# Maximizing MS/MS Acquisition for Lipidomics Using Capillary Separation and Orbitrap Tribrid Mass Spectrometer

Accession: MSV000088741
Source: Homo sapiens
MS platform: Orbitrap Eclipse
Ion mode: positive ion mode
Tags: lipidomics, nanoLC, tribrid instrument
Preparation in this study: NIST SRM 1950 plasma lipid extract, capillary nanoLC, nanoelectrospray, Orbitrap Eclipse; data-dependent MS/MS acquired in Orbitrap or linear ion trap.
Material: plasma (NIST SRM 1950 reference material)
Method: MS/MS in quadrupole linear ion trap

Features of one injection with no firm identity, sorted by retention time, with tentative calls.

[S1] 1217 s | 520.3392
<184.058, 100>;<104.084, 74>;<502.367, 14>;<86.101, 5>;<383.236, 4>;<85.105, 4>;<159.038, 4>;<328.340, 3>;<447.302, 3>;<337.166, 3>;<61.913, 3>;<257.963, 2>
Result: Composition C26H51NO7P+; not identified further. A better scan would help confirm this.

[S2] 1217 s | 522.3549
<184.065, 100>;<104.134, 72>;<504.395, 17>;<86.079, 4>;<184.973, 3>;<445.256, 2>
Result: Ion formula probably C26H53NO7P+. Confidence 0.57.

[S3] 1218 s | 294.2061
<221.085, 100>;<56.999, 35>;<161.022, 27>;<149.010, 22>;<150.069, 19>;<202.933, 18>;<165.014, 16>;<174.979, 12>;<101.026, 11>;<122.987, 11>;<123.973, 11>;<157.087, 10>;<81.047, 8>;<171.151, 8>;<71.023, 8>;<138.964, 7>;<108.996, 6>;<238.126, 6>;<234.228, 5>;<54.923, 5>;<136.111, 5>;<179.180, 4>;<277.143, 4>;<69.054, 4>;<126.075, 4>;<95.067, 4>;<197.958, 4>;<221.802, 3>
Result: Ion formula probably C17H28NO3+. Much of the strong signal is not assigned to this ion.
